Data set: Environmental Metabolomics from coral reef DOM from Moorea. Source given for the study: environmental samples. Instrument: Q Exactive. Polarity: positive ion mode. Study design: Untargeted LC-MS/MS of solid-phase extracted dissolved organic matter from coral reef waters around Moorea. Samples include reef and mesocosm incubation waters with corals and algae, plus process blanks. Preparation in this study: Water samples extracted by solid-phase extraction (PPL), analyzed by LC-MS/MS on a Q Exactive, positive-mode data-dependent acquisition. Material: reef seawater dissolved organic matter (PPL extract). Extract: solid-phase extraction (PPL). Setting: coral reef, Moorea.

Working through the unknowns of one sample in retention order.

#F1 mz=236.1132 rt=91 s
minor (below 15%) | 86.0603, 88.0758, 99.0443, 117.0547 [C5H9O3+ loss of C4H9NO3], 126.0549, 132.1017, 141.0548 [C7H9O3+ loss of C2H9NO3], 146.0813, 162.0912, 165.0912, 176.1065, 190.0867, 190.1232, 218.1184
major (above 15% of base peak) | 159.0655 [C7H11O4+ loss of C2H7NO2]
ID: [M+NH4]+ of C9H14O6, probably triacetin, CC(=O)OCC(COC(C)=O)OC(C)=O. Confidence 0.79.
Possible structures for C9H14O6 [M+NH4]+ (probability): triacetin, CC(=O)OCC(COC(C)=O)OC(C)=O, p=0.79; 1,1-diacetyloxypropan-2-yl acetate, CC(=O)OC(C)C(OC(C)=O)OC(C)=O, p=0.04; other, p=0.17

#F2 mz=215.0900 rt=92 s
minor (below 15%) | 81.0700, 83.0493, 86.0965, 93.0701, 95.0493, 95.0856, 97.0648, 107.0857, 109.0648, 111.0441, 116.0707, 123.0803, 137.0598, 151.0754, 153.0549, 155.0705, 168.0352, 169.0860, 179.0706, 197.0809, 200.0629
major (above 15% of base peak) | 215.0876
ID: Fragments with one fitting formula: 155.0705 C8H11O3+, 153.0549 C8H9O3+, 151.0754 C9H11O2+, 137.0598 C8H9O2+, 123.0803 C8H11O+, 111.0441 C6H7O2+, 109.0648 C7H9O+, 107.0857 C8H11+, 97.0648 C6H9O+, 95.0856 C7H11+, 95.0493 C6H7O+, 93.0701 C7H9+, 83.0493 C5H7O+, 81.0700 C6H9+.

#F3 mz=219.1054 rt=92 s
minor (below 15%) | 79.0544, 115.0391 [C5H7O3+ loss of C5H12S], 115.0754 [C6H11O2+ loss of C4H8OS], 127.0324, 127.0753, 132.0656, 135.0475 [C5H11O2S+ loss of C5H8O], 139.0756 [C8H11O2+ loss of C2H8OS], 140.0582, 153.0121, 157.0862 [C8H13O3+ loss of C2H6S], 171.0224, 172.0303, 201.0152
major (above 15% of base peak) | 83.0493 [C5H7O+ loss of C5H12O2S], 85.0650 [C5H9O+ loss of C5H10O2S], 97.0649 [C6H9O+ loss of C4H10O2S], 101.0598 [C5H9O2+ loss of C5H10OS], 125.0598 [C7H9O2+ loss of C3H10OS], 129.0547 [C6H9O3+ loss of C4H10S], 219.1048 [C10H19O3S+ precursor]
ID: Ion formula probably C10H19O3S+. A better scan would help confirm this. Confidence 0.86.

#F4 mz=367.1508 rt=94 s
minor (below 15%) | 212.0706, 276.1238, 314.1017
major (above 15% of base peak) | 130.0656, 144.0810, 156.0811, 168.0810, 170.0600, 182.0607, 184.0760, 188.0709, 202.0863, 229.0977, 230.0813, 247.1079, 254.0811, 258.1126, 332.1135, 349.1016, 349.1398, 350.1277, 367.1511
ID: Mass differences fit H2O to 349.1398, H2O + NH3 to 332.1135. Candidate ion formulas, none certain: C17H23N2O7+ (score 0.67, explains 92%). Top candidate: [M+H]+ of C17H22N2O7. Under C17H23N2O7+: fragment formulas: 349.1398 C17H21N2O6+, 332.1135 C17H18NO6+, 314.1017 C17H16NO5+, 276.1238 C15H18NO4+, 258.1126 C15H16NO3+, 254.0811 C15H12NO3+, 247.1079 C13H15N2O3+, 230.0813 C13H12NO3+, 229.0977 C13H13N2O2+, 202.0863 C12H12NO2+, 188.0709 C11H10NO2+, 184.0760 C12H10NO+, 182.0607 C12H8NO+, 170.0600 C11H8NO+, 168.0810 C12H10N+, 156.0811 C11H10N+, 144.0810 C10H10N+, 130.0656 C9H8N+.

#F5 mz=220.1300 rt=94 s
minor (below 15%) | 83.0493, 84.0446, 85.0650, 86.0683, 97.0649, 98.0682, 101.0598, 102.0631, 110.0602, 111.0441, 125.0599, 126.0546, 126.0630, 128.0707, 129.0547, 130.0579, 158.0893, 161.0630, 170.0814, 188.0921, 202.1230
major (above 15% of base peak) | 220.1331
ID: Fragments with one fitting formula: 129.0547 C6H9O3+, 128.0707 C6H10NO2+, 126.0546 C6H8NO2+, 125.0599 C7H9O2+, 111.0441 C6H7O2+, 110.0602 C6H8NO+, 101.0598 C5H9O2+, 97.0649 C6H9O+, 85.0650 C5H9O+, 84.0446 C4H6NO+, 83.0493 C5H7O+.

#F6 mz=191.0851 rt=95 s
minor (below 15%) | 75.0443, 81.0337 [C5H5O+ loss of C2H10N2OS], 85.0287 [C4H5O2+ loss of C3H10N2S], 85.0650, 97.0285 [C5H5O2+ loss of C2H10N2S], 99.0443 [C5H7O2+ loss of C2H8N2S], 101.0598, 109.0285, 111.0441 [C6H7O2+ loss of CH8N2S], 113.0596, 127.0325, 127.0395, 145.1014, 146.9767, 159.0574, 163.0752, 167.9773, 172.9559
major (above 15% of base peak) | 87.0442 [C4H7O2+ loss of C3H8N2S], 88.0217 [C3H6NS+ loss of C4H9NO2], 105.0482 [C3H9N2S+ loss of C4H6O2], 191.0850 [C7H15N2O2S+ precursor]
ID: C7H15N2O2S+; most likely C7H14N2O2S as [M+H]+. No structure assigned. Confidence 0.83.

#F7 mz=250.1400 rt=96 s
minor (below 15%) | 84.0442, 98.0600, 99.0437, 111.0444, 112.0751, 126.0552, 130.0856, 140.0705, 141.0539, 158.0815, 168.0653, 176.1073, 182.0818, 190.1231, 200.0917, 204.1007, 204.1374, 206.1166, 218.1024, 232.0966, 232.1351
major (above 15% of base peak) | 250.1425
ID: Fragments with one fitting formula: 158.0815 C7H12NO3+, 140.0705 C7H10NO2+, 126.0552 C6H8NO2+, 111.0444 C6H7O2+, 99.0437 C5H7O2+, 98.0600 C5H8NO+, 84.0442 C4H6NO+.

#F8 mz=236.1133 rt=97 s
minor (below 15%) | 86.0603, 88.0760, 117.0548 [C5H9O3+ loss of C4H9NO3], 121.0760, 132.1023, 142.0862, 146.0814, 165.0917, 176.1071, 190.0871, 218.1181
major (above 15% of base peak) | 159.0655 [C7H11O4+ loss of C2H7NO2]
ID: [M+NH4]+ of C9H14O6, probably triacetin, CC(=O)OCC(COC(C)=O)OC(C)=O. Confidence 0.79.
Possible structures for C9H14O6 [M+NH4]+ (probability): triacetin, CC(=O)OCC(COC(C)=O)OC(C)=O, p=0.79; 1,1-diacetyloxypropan-2-yl acetate, CC(=O)OC(C)C(OC(C)=O)OC(C)=O, p=0.04; other, p=0.17

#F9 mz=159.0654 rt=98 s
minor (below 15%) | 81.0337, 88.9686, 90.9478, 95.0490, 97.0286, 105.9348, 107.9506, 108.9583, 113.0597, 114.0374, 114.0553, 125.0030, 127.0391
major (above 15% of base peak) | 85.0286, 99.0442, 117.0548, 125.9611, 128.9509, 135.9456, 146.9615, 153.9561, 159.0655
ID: Composition C7H11O4+; not identified further. Possibly formed in the source.

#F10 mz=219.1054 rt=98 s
minor (below 15%) | 79.0545, 86.0965, 115.0391 [C5H7O3+ loss of C5H12S], 115.0755 [C6H11O2+ loss of C4H8OS], 127.0752, 135.0476 [C5H11O2S+ loss of C5H8O], 139.0755 [C8H11O2+ loss of C2H8OS], 153.0119, 172.0302
major (above 15% of base peak) | 83.0494 [C5H7O+ loss of C5H12O2S], 85.0650 [C5H9O+ loss of C5H10O2S], 97.0649 [C6H9O+ loss of C4H10O2S], 101.0598 [C5H9O2+ loss of C5H10OS], 125.0599 [C7H9O2+ loss of C3H10OS], 127.0324, 129.0547 [C6H9O3+ loss of C4H10S], 157.0862 [C8H13O3+ loss of C2H6S], 171.0225, 219.1045 [C10H19O3S+ precursor]
ID: Ion formula probably C10H19O3S+. Confidence 0.88.

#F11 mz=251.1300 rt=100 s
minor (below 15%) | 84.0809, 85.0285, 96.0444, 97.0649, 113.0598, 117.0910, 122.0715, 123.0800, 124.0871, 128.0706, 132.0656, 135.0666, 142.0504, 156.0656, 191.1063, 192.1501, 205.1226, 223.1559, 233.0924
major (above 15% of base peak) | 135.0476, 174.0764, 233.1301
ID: Fragments with one fitting formula: 117.0910 C6H13O2+.

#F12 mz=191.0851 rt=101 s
minor (below 15%) | 85.0285, 97.0287, 99.0442, 159.0585 [C6H11N2OS+ loss of CH4O], 172.9557
major (above 15% of base peak) | 87.0442 [C4H7O2+ loss of C3H8N2S], 88.0217 [C3H6NS+ loss of C4H9NO2], 105.0482 [C3H9N2S+ loss of C4H6O2], 191.0850 [C7H15N2O2S+ precursor]
ID: C7H15N2O2S+; most likely C7H14N2O2S as [M+H]+. No structure assigned. Confidence 0.84.

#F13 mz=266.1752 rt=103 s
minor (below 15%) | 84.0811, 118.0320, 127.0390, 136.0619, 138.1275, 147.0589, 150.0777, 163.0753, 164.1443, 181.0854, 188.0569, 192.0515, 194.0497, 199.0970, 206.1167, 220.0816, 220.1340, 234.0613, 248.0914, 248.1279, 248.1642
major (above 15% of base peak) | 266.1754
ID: Ion formula probably C15H24NO3+. A better scan would help confirm this.

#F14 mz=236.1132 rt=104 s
minor (below 15%) | 86.0603, 117.0548, 121.0762, 165.0913, 176.1066, 192.1020, 218.1185
major (above 15% of base peak) | 159.0655 [C7H11O4+ loss of C2H7NO2]
ID: [M+NH4]+ of C9H14O6, probably triacetin, CC(=O)OCC(COC(C)=O)OC(C)=O. Confidence 0.80.
Possible structures for C9H14O6 [M+NH4]+ (probability): triacetin, CC(=O)OCC(COC(C)=O)OC(C)=O, p=0.80; 1,1-diacetyloxypropan-2-yl acetate, CC(=O)OC(C)C(OC(C)=O)OC(C)=O, p=0.04; other, p=0.16

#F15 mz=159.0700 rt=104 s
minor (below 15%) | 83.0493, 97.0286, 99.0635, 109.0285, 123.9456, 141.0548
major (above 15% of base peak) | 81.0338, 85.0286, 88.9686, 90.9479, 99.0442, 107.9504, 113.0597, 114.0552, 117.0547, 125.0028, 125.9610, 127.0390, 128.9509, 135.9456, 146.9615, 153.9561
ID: Reads as inorganic or metal-containing ion. A better scan would help confirm this. Confidence 0.78.
